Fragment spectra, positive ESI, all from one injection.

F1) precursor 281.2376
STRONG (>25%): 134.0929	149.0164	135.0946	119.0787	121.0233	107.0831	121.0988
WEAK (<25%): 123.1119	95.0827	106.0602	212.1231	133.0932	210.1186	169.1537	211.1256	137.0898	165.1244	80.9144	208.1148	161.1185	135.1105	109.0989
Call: Unassigned. Retention time: 12.3 min.

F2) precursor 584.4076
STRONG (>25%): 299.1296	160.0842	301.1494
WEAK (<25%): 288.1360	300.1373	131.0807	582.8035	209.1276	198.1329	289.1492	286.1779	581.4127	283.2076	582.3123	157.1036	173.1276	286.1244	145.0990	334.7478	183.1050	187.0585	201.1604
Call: By mass alone: 131.0807 C5H11N2O2+. Retention time: 13.4 min.

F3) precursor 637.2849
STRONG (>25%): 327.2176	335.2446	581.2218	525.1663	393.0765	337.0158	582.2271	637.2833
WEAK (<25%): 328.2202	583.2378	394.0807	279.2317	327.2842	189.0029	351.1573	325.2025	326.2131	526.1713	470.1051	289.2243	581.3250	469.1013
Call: Precursor loses C4H8 to 581.2218. Retention time: 12.3 min.

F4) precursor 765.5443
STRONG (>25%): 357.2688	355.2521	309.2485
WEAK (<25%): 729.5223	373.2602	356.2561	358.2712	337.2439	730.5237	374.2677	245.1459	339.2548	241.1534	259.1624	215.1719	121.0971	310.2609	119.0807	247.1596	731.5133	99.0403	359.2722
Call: Precursor loses 2 H2O to 729.5223. By mass alone: 119.0807 C4H11N2O2+. Retention time: 12.8 min.

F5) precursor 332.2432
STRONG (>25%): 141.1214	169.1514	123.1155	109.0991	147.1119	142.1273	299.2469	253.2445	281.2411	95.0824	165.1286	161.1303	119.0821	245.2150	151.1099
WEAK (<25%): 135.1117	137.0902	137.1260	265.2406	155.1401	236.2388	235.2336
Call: No annotation. Retention time: 12.4 min.

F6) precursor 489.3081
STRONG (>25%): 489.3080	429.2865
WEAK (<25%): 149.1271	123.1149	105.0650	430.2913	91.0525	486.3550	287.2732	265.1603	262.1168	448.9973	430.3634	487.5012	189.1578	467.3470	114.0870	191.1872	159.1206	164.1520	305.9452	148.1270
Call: Precursor loses C2H4O2 to 429.2865. By mass alone: 149.1271 C6H17N2O2+, 105.0650 C3H9N2O2+. Retention time: 13.2 min.

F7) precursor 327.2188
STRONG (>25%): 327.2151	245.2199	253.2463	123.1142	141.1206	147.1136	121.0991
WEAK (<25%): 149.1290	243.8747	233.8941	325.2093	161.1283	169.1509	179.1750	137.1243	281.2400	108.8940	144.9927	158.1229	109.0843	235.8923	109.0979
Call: Ion formula probably C18H31O5+. This spectrum alone may not be enough to confirm it. Much of the strong signal is not assigned to this ion. Retention time: 12.5 min.

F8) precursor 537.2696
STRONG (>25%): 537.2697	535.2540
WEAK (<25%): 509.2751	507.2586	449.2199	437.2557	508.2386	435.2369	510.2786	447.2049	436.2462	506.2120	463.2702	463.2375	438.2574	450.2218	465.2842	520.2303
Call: Precursor loses CO to 509.2751, CH2O to 507.2586. Retention time: 12.5 min.

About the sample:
Listed for the study as a whole: Homo sapiens, Rattus norvegicus
Acquired on: maXis
Preparation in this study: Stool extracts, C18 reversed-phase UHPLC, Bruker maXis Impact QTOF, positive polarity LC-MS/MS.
Material: stool
Method: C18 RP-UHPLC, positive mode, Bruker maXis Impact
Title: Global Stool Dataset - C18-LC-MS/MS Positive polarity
